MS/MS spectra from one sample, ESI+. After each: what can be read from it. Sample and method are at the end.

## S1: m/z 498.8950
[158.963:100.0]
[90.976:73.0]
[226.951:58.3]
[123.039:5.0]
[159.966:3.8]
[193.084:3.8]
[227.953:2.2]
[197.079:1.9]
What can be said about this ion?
Likely inorganic or metal-containing ion. Estimated probability 0.80. RT = 13.2 min

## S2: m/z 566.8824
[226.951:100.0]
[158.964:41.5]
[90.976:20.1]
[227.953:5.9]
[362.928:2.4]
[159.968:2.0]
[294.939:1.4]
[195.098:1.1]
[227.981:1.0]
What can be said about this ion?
Likely inorganic or metal-containing ion. Estimated probability 0.80. RT = 13.2 min

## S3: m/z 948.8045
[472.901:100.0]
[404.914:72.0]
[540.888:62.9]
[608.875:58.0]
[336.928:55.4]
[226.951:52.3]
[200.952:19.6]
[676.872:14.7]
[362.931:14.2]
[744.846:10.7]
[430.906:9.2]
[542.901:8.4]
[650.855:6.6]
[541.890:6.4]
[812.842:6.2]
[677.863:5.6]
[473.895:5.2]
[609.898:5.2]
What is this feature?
Probably not a sample metabolite as such: salt cluster ion, C11H16O28PNa14+. Estimated probability 0.81. RT = 13.2 min

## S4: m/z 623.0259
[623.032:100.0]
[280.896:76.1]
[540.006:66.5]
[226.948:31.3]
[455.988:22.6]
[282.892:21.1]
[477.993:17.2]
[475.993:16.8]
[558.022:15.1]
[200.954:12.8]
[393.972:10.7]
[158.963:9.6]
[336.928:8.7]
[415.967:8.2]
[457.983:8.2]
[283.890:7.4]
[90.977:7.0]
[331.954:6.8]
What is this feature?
Likely inorganic or metal-containing ion. This scan alone may not settle the call. Estimated probability 0.71. RT = 13.3 min

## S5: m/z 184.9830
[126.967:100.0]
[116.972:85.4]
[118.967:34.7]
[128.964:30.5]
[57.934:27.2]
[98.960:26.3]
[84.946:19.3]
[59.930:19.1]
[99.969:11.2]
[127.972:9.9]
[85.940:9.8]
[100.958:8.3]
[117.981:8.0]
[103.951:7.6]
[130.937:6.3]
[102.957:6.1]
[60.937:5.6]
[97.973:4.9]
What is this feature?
Likely inorganic or metal-containing ion. Estimated probability 0.80. RT = 13.3 min

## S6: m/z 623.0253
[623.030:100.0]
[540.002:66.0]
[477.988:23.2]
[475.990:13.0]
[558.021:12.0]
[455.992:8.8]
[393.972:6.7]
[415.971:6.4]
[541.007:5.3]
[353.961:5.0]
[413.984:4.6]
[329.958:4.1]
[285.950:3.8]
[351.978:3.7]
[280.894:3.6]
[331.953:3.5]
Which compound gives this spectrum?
Likely inorganic or metal-containing ion. This scan alone may not settle the call. Estimated probability 0.78. RT = 13.3 min

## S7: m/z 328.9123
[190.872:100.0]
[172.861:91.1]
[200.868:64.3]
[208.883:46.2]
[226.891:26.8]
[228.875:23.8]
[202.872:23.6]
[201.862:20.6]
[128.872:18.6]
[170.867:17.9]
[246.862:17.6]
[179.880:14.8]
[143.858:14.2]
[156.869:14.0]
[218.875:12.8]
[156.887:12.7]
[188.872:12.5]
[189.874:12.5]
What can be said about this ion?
Likely inorganic or metal-containing ion. Estimated probability 0.80. RT = 13.5 min

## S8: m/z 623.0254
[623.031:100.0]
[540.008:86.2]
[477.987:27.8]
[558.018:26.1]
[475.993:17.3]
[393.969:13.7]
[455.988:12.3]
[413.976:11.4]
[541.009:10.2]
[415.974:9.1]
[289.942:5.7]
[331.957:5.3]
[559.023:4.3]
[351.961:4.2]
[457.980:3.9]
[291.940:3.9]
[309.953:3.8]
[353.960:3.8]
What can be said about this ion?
Likely inorganic or metal-containing ion. Estimated probability 0.80. RT = 13.5 min

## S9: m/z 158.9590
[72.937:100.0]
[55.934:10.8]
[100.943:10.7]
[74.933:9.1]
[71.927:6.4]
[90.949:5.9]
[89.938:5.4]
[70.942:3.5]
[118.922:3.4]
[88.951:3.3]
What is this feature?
Likely inorganic or metal-containing ion. Estimated probability 0.80. RT = 13.8 min

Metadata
Sample origin: Homo sapiens
Acquired on: maXis
Study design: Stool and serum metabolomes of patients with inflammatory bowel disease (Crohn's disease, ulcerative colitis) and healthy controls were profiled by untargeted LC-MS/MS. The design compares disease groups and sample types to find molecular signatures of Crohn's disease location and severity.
Run details: material: feces; clinical group: ulcerative colitis
Project: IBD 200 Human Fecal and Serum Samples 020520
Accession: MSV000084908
